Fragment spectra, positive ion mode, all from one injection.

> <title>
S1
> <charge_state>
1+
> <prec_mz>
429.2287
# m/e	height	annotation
59.0612	0.03
69.0343	0.02
91.0546	0.02
105.0704	0.02
107.0861	0.04	C8H11+
119.0859	0.39	C9H11+
120.0892	0.02
121.1017	0.02
133.1015	1.00	C10H13+
134.1049	0.08
135.0808	0.06	C9H11O+
149.0965	0.02
175.0160	0.03
331.1294	0.03
387.1936	0.02
412.2179	0.03
429.2266	0.02	C25H33O6+ (precursor)
Interpretation: Ion formula probably C25H33O6+. A better scan would help confirm this. RT 2.2 min.

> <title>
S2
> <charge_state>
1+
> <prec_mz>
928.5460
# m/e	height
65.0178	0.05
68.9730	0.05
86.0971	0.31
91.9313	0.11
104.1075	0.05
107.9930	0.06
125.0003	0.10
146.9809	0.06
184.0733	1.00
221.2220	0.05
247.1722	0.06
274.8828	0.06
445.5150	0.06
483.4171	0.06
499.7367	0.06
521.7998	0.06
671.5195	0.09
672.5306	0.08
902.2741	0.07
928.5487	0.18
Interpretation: Small ions: 104.1075 C5H14NO+, 86.0971 C5H12N+. RT 9.8 min.

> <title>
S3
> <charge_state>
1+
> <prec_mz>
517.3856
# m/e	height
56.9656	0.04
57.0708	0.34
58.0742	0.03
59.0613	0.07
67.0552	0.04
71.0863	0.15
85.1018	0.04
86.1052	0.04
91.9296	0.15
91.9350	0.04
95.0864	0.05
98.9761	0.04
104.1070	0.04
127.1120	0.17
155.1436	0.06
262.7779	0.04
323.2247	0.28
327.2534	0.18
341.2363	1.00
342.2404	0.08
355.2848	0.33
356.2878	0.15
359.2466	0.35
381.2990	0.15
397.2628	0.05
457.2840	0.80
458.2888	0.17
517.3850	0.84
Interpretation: Small ions: 71.0863 C5H11+, 59.0613 C2H7N2+, 57.0708 C4H9+. RT 6.9 min.

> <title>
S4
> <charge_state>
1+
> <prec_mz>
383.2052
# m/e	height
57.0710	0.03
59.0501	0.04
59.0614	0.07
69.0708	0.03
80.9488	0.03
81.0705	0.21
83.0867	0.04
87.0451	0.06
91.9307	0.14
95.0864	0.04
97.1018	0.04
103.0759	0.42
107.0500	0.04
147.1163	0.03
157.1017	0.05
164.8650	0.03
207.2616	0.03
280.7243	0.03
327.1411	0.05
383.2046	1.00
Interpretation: Small ions: 157.1017 C12H13+, 97.1018 C7H13+, 95.0864 C7H11+, 87.0451 C4H7O2+, 83.0867 C6H11+, 81.0705 C6H9+, 69.0708 C5H9+, 59.0614 C2H7N2+, 59.0501 C3H7O+, 57.0710 C4H9+. RT 3.7 min.

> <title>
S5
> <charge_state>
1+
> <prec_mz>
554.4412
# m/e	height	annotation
57.0709	0.04	C4H9+
59.0614	0.20
62.0610	0.03
71.0867	0.04	C5H11+
73.0295	0.14	C3H5O2+
80.9791	0.03
81.0708	0.12	C6H9+
84.0817	0.04	C5H10N+
85.9279	0.03
89.0607	0.07
91.9334	0.19
102.0920	0.42	C5H12NO+
123.1174	0.30	C9H15+
163.0371	0.03
283.2639	0.62	C18H35O2+
340.3220	0.78	C21H42NO2+
341.3270	0.06
482.0905	0.04
554.4412	1.00	C32H60NO6+ (precursor)
Interpretation: The ion is C32H60NO6+. A better scan would help confirm this. RT 10.5 min.

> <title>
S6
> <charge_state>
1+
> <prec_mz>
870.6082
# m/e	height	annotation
85.8900	0.04
86.0971	0.21	C5H12N+
91.9316	0.06
125.0003	0.08	C2H6O4P+
184.0738	1.00	C5H15NO4P+
323.9081	0.05
356.6684	0.04
359.0781	0.05
469.8346	0.05
812.5601	0.10	C48H79NO7P+
Interpretation: Ion formula probably C51H85NO8P+. RT 9.9 min.

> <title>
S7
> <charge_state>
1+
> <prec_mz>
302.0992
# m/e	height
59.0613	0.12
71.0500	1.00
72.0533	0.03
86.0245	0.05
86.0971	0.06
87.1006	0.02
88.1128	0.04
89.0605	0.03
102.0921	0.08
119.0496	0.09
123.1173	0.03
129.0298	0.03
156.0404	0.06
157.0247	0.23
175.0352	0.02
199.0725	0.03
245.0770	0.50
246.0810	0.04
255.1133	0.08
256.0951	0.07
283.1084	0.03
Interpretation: Ranked ion formulas (unconfirmed): C11H16N3O7+ 0.53. Top candidate: [M+H]+ of C11H15N3O7. If C11H16N3O7+: fragment formulas: 256.0951 C10H14N3O5+, 245.0770 C9H13N2O6+, 157.0247 C5H5N2O4+, 156.0404 C5H6N3O3+, 119.0496 C8H7O+, 102.0921 C5H12NO+, 86.0971 C5H12N+, 86.0245 C3H4NO2+, 71.0500 C4H7O+, 59.0613 C2H7N2+. RT 1.7 min.

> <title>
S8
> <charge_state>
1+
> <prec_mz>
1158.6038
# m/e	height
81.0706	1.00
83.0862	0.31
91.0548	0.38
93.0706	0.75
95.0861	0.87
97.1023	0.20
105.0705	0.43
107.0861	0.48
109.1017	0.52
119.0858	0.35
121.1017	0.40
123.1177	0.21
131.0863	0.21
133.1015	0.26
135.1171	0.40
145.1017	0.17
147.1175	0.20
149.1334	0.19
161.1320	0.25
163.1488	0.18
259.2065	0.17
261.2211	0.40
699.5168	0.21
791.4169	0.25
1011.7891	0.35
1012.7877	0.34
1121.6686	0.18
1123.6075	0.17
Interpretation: Small ions: 163.1488 C12H19+, 149.1334 C11H17+, 147.1175 C11H15+, 145.1017 C11H13+, 131.0863 C10H11+, 123.1177 C9H15+, 121.1017 C9H13+, 119.0858 C9H11+, 109.1017 C8H13+, 107.0861 C8H11+, 105.0705 C8H9+, 97.1023 C7H13+, 95.0861 C7H11+, 93.0706 C7H9+, 91.0548 C7H7+, 83.0862 C6H11+, 81.0706 C6H9+. Commonly read as 91.0548 (benzyl or tropylium), though other structures fit. RT 13.8 min.

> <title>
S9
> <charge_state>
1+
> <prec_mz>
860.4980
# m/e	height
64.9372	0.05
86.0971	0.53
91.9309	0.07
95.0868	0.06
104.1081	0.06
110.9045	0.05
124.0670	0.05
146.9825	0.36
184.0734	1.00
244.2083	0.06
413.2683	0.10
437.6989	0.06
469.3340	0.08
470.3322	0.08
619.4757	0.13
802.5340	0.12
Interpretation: Small ions: 104.1081 C5H14NO+, 95.0868 C7H11+, 86.0971 C5H12N+. RT 11.7 min.

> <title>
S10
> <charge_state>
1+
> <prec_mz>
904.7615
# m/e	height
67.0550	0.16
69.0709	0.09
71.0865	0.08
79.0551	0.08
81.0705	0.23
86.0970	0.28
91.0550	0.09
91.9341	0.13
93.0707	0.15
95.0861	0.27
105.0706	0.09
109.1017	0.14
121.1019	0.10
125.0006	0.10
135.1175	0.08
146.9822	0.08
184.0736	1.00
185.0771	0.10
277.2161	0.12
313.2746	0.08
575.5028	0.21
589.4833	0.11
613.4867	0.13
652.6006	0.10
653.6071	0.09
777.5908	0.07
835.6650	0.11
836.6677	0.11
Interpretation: Small ions: 135.1175 C10H15+, 121.1019 C9H13+, 109.1017 C8H13+, 105.0706 C8H9+, 95.0861 C7H11+, 93.0707 C7H9+, 91.0550 C7H7+, 86.0970 C5H12N+, 81.0705 C6H9+, 79.0551 C6H7+, 71.0865 C5H11+, 69.0709 C5H9+, 67.0550 C5H7+. RT 14.2 min.

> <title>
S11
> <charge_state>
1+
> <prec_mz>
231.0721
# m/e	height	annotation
56.0504	0.04	C3H6N+
58.0295	0.03
58.0660	0.03
75.0448	0.04	C3H7O2+
85.0289	0.07	C4H5O2+
86.0245	0.07	C3H4NO2+
102.0555	0.10	C4H8NO2+
113.0351	0.17	C4H5N2O2+
116.0346	0.07	C4H6NO3+
116.0710	0.10	C5H10NO2+
124.0146	0.04
129.0297	0.04
141.0005	0.05
142.0614	0.04
143.0820	0.04
145.0610	0.05	C5H9N2O3+
156.0405	1.00	C5H6N3O3+
157.0246	0.11	C5H5N2O4+
157.0440	0.04
158.0270	0.06
167.0202	0.34	C5H3N4O3+
170.1176	0.04
171.0402	0.42	C6H7N2O4+
175.0356	0.03
188.0672	0.08	C6H10N3O4+
189.0947	0.08
199.0464	0.17	C6H7N4O4+
203.1027	0.12
Interpretation: Ion C7H11N4O5+, likely [M+H]+ of C7H10N4O5; structure open. RT 1.7 min.
Possible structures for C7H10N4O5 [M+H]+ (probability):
  4,5-dimethoxy-7,9-dihydro-3H-purine-2,6,8-trione, COC12NC(=O)NC(=O)C1(OC)NC(=O)N2: 0.36
  other: 0.64

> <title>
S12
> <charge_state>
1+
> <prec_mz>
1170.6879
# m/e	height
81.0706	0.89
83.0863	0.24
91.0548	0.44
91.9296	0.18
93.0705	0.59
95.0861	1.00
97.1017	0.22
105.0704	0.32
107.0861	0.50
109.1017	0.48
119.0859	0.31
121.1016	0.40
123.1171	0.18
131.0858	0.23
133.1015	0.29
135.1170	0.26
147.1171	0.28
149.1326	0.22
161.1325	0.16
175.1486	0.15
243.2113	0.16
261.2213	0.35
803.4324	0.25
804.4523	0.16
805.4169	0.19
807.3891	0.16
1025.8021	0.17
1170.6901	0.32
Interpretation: Small ions: 133.1015 C10H13+, 123.1171 C9H15+, 121.1016 C9H13+, 119.0859 C9H11+, 109.1017 C8H13+, 107.0861 C8H11+, 105.0704 C8H9+, 97.1017 C7H13+, 95.0861 C7H11+, 93.0705 C7H9+, 91.0548 C7H7+, 83.0863 C6H11+, 81.0706 C6H9+. Commonly read as 91.0548 (benzyl or tropylium), though other structures fit. RT 14.3 min.

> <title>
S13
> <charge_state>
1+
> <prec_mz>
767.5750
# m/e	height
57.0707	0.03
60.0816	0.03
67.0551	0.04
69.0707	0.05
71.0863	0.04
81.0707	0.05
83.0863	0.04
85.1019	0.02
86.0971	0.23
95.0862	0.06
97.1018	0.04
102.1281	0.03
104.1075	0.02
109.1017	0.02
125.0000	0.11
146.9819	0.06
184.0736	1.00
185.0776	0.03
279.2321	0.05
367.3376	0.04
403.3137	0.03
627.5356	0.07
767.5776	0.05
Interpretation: Small ions: 95.0862 C7H11+, 86.0971 C5H12N+, 81.0707 C6H9+. RT 13.5 min.

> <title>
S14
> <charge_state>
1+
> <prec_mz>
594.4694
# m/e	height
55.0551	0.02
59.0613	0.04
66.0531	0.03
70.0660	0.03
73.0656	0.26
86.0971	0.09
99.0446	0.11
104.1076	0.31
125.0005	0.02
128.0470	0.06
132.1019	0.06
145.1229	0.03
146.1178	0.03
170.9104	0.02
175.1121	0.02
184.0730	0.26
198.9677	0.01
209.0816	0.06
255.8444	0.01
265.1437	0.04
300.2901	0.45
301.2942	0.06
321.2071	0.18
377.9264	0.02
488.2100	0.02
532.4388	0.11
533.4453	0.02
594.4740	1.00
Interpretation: Small ions: 104.1076 C5H14NO+, 86.0971 C5H12N+, 70.0660 C4H8N+, 59.0613 C2H7N2+. Commonly read as 104.1076 (choline), though other structures fit. RT 4.2 min.

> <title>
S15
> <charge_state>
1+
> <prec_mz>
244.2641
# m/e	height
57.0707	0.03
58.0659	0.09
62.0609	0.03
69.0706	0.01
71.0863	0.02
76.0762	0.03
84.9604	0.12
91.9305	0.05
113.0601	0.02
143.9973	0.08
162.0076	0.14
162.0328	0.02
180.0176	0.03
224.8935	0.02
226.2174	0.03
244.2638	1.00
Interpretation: Ion formula probably C15H34NO+. RT 2.5 min.

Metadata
Source: Homo sapiens
MS platform: Q-Exactive
Preparation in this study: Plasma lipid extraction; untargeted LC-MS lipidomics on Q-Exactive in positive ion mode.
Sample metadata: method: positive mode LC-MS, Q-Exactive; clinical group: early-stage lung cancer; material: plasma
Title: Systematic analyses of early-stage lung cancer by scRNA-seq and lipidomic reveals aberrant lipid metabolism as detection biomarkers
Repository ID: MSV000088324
